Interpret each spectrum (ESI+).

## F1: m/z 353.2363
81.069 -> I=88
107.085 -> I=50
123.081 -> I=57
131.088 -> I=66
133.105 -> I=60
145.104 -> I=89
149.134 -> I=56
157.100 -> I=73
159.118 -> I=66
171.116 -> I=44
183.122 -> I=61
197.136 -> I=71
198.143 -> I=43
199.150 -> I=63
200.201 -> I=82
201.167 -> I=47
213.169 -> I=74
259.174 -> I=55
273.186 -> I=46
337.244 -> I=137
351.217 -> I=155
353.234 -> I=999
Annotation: Ion formula probably C20H33O5+. A better scan would help confirm this. Elutes at 4.9 min.

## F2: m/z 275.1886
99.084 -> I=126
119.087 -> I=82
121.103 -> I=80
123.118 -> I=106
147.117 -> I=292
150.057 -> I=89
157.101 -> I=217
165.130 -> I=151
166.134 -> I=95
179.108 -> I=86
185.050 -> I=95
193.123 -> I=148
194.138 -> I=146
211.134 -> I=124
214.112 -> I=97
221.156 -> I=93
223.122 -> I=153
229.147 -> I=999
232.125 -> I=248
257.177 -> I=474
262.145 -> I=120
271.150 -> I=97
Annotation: Precursor loses H2O to 257.177, C2H6O to 229.147. Fragments with one fitting formula: 123.118 C9H15+. Elutes at 4.9 min.

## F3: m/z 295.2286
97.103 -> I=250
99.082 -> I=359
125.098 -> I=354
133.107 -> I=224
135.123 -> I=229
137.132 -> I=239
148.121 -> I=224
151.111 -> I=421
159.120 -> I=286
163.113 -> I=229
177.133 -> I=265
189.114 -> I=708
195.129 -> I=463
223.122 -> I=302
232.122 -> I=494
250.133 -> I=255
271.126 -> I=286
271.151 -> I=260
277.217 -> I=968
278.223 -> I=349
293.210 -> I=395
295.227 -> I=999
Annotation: Ion formula probably C18H31O3+. Much of the strong signal is not assigned to this ion. Elutes at 4.9 min.

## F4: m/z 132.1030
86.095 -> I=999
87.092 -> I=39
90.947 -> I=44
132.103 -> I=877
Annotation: Ion C6H14NO2+, likely [M+H]+ of C6H13NO2; structure open. Class: Carboxylic acids and derivatives. (p = 0.78). Elutes at 4.9 min.
Ranked candidates for C6H13NO2 [M+H]+: Isoleucine, CCC(C)C(N)C(=O)O (0.30); Leucine, CC(C)CC(N)C(=O)O (0.04); other (0.66)
Peak formulas, by exact mass: 86.095 = C5H12N+; 132.103 = precursor

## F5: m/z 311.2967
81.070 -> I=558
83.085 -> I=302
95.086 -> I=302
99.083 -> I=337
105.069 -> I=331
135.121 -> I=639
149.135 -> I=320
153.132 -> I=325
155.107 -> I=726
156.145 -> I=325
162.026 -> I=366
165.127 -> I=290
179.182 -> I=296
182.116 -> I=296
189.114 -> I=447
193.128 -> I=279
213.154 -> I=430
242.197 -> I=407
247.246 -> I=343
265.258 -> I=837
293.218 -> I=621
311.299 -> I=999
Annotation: Fragments with one fitting formula: 95.086 C7H11+, 83.085 C6H11+. Elutes at 5.0 min.

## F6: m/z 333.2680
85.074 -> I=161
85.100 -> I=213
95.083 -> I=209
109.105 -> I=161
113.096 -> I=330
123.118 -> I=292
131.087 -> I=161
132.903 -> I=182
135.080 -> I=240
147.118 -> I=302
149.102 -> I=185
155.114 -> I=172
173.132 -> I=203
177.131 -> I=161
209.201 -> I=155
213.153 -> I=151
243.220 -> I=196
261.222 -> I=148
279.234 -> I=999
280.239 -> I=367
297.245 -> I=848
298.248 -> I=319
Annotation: Precursor loses 2 H2O to 297.245, 3 H2O to 279.234. Fragments with one fitting formula: 123.118 C9H15+, 85.100 C6H13+. Elutes at 5.0 min.

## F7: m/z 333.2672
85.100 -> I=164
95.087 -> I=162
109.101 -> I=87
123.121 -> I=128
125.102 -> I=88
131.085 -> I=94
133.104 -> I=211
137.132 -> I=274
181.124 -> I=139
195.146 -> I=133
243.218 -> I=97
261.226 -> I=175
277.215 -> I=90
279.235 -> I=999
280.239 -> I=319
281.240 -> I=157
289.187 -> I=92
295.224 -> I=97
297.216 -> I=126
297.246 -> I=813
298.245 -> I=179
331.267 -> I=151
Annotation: Composition C18H37O5+; not identified further. A better scan would help confirm this. Elutes at 5.0 min.

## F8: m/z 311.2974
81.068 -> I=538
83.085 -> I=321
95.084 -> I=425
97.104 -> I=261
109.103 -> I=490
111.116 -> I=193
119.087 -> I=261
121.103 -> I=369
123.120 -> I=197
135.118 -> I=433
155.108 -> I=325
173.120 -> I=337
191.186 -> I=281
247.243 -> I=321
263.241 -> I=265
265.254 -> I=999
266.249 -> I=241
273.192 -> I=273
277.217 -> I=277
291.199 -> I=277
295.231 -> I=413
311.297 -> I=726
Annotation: Ion formula probably C20H39O2+. Much of the strong signal is not assigned to this ion. Elutes at 5.0 min.

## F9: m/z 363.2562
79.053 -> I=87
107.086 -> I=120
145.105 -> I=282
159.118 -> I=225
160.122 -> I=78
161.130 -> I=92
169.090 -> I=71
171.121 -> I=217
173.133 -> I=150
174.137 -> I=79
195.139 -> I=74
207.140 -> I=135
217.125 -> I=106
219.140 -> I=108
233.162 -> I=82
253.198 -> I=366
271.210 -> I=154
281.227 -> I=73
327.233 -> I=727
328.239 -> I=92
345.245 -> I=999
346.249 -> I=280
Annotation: Ion formula probably C22H35O4+. (p = 0.57). Elutes at 5.0 min.
Peak formulas, by exact mass: 79.053 = C6H7+; 107.086 = C8H11+; 159.118 = C12H15+; 173.133 = C13H17+; 195.139 = C12H19O2+; 281.227 = C21H29+; 327.233 = C22H31O2+; 345.245 = C22H33O3+

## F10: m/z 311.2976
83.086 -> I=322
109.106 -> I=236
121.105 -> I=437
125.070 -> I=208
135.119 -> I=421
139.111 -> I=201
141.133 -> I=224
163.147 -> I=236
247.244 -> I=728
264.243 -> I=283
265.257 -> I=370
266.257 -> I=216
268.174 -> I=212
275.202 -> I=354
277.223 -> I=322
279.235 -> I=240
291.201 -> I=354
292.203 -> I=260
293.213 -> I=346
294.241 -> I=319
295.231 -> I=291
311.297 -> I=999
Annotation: Ion formula probably C20H39O2+. A better scan would help confirm this. Much of the strong signal is not assigned to this ion. Elutes at 5.0 min.

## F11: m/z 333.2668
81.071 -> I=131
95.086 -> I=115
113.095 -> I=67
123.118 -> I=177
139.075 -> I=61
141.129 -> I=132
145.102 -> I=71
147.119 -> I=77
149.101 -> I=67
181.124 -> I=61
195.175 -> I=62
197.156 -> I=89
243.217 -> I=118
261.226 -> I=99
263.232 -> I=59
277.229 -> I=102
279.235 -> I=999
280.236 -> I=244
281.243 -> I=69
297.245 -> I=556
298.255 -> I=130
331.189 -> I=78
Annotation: Composition C18H37O5+; not identified further. A better scan would help confirm this. Elutes at 5.0 min.

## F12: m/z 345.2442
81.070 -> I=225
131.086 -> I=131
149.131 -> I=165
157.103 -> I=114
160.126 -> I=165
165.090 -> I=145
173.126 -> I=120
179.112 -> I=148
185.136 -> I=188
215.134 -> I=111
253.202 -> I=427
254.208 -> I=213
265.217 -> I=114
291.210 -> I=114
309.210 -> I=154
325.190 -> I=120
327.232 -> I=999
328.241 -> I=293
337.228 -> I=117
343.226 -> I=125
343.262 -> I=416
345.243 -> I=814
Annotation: Ion formula probably C22H33O3+. Elutes at 5.0 min.

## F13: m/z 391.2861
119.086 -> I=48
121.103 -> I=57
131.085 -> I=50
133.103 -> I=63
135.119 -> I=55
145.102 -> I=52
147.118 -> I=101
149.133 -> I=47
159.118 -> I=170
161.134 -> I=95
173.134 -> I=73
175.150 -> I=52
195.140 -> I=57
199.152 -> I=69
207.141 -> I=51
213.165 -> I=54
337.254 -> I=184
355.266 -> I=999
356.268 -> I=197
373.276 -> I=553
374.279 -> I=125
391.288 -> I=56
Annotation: Likely cholic acid, CC(CCC(=O)O)C1CCC2C3C(O)CC4CC(O)CCC4(C)C3CC(O)C12C or a close isomer (C24H40O5, [M+H-H2O]+). Class: Steroids and steroid derivatives. (p = 0.76). Elutes at 5.0 min.
Ranked candidates: cholic acid, CC(CCC(=O)O)C1CCC2C3C(O)CC4CC(O)CCC4(C)C3CC(O)C12C as [M+H-H2O]+ (0.36); CC(CCC(=O)O)C1CCC2C3CCC4CC(O)CCC4(C)C34OC4CC12C as [M+H]+ (0.04); 3beta-Hydroxy-11-oxo-5beta-cholan-24-oic Acid, CC(CCC(=O)O)C1CCC2C3CCC4CC(O)CCC4(C)C3C(=O)CC12C as [M+H]+ (0.04); CC(CCC(=O)O)C1CCC2C3C(O)CC4CC(O)CCC4(C)C3C(O)CC12C as [M+H-H2O]+ (0.04); 3alpha,12alpha,15alpha-Trihydroxy-5beta-cholan-24-oic Acid, CC(CCC(=O)O)C1CC(O)C2C3CCC4CC(O)CCC4(C)C3CC(O)C12C as [M+H-H2O]+ (0.04); other (0.48)
Peak formulas, by exact mass: 119.086 = C9H11+; 121.103 = C9H13+; 131.085 = C10H11+; 133.103 = C10H13+; 145.102 = C11H13+; 147.118 = C11H15+; 149.133 = C11H17+; 159.118 = C12H15+; 173.134 = C13H17+; 195.140 = C12H19O2+; 213.165 = C16H21+; 337.254 = C24H33O+; 355.266 = C24H35O2+; 373.276 = C24H37O3+; 391.288 = precursor

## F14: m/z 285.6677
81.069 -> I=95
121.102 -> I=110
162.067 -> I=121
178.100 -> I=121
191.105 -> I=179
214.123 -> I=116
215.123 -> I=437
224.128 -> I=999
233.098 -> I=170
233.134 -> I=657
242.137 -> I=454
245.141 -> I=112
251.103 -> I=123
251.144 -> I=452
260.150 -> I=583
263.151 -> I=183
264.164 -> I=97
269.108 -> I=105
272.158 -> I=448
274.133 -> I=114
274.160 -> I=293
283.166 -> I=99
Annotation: Not annotated. Elutes at 5.1 min.

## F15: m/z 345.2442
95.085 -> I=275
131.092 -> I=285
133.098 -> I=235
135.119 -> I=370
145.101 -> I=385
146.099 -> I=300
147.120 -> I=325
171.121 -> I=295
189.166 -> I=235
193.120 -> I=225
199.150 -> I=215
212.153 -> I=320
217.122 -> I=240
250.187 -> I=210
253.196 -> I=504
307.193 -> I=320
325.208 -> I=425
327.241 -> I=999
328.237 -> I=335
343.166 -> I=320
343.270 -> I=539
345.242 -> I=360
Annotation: Ion formula probably C22H33O3+. A better scan would help confirm this. Much of the strong signal is not assigned to this ion. Elutes at 5.1 min.

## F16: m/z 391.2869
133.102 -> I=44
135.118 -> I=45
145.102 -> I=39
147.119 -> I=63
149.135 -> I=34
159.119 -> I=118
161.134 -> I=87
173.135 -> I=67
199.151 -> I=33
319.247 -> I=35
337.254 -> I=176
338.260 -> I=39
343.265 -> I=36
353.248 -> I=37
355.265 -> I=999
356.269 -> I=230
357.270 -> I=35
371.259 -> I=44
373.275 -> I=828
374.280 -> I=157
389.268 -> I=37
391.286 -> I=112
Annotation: Likely cholic acid, CC(CCC(=O)O)C1CCC2C3C(O)CC4CC(O)CCC4(C)C3CC(O)C12C or a close isomer (C24H40O5, [M+H-H2O]+). Class: Steroids and steroid derivatives. (p = 0.75). Elutes at 5.1 min.
Ranked candidates: cholic acid, CC(CCC(=O)O)C1CCC2C3C(O)CC4CC(O)CCC4(C)C3CC(O)C12C as [M+H-H2O]+ (0.36); CC(CCC(=O)O)C1CCC2C3CCC4CC(O)CCC4(C)C34OC4CC12C as [M+H]+ (0.04); 3beta-Hydroxy-11-oxo-5beta-cholan-24-oic Acid, CC(CCC(=O)O)C1CCC2C3CCC4CC(O)CCC4(C)C3C(=O)CC12C as [M+H]+ (0.04); CC(CCC(=O)O)C1CCC2C3C(O)CC4CC(O)CCC4(C)C3C(O)CC12C as [M+H-H2O]+ (0.04); 3alpha,12alpha,15alpha-Trihydroxy-5beta-cholan-24-oic Acid, CC(CCC(=O)O)C1CC(O)C2C3CCC4CC(O)CCC4(C)C3CC(O)C12C as [M+H-H2O]+ (0.04); other (0.48)
Peak formulas, by exact mass: 133.102 = C10H13+; 135.118 = C10H15+; 337.254 = C24H33O+; 355.265 = C24H35O2+; 373.275 = C24H37O3+; 391.286 = precursor

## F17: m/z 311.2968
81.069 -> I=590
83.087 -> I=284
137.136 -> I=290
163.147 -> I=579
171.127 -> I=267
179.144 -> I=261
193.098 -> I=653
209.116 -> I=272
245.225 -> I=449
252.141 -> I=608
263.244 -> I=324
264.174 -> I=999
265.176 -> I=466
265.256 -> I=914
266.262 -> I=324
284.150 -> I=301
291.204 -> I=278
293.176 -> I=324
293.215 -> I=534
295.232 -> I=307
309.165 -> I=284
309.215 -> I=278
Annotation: Precursor loses C2H6O to 265.256. Fragments with one fitting formula: 83.087 C6H11+. Elutes at 5.1 min.

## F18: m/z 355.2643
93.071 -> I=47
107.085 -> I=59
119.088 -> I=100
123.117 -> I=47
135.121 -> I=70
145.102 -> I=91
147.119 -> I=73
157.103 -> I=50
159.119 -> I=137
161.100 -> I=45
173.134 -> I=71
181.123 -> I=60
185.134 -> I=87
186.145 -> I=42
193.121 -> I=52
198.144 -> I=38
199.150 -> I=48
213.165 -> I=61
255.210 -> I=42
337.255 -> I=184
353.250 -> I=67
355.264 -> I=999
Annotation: Composition C24H35O2+; not identified further. Possibly formed in the source. Elutes at 5.1 min.

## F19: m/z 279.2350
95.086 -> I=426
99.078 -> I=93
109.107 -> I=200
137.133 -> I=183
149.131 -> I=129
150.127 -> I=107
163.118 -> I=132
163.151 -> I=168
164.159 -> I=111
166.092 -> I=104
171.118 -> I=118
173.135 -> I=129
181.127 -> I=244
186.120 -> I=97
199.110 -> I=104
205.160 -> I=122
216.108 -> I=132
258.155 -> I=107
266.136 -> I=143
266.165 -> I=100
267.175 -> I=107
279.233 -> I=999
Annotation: Ion formula probably C18H31O2+. A better scan would help confirm this. Elutes at 5.1 min.

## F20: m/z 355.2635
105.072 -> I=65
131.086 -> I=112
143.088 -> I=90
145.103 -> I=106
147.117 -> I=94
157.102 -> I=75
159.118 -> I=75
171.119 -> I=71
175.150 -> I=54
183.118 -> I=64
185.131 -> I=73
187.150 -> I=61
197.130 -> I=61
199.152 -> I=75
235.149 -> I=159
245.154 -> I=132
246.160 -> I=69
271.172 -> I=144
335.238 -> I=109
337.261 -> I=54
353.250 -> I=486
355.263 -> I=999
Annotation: Composition C24H35O2+; not identified further. Possibly formed in the source. Elutes at 5.1 min.

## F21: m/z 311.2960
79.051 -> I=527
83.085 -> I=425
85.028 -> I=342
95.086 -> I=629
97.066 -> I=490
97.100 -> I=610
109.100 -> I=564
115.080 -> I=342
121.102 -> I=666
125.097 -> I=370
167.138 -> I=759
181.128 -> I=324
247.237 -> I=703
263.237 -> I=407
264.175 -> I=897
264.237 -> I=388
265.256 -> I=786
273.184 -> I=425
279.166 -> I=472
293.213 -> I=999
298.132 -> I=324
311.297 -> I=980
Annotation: Ion formula probably C20H39O2+. A better scan would help confirm this. Much of the strong signal is not assigned to this ion. Elutes at 5.1 min.

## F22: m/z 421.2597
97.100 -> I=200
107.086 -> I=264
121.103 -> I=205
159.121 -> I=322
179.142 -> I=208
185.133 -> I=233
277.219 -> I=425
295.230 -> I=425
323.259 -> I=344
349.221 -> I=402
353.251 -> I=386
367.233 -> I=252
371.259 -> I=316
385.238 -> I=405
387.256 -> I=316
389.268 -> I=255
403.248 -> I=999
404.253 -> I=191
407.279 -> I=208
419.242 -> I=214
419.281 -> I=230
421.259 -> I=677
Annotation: Ion formula probably C24H37O6+. Elutes at 5.2 min.

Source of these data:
Sample origin: Mus musculus
Instrument: maXis
Study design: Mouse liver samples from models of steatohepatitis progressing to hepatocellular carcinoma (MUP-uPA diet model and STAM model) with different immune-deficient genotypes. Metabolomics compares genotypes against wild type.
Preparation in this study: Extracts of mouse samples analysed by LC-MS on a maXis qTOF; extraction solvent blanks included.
Model: MUP-uPA
Genotype: Cd8a knockout
Dataset: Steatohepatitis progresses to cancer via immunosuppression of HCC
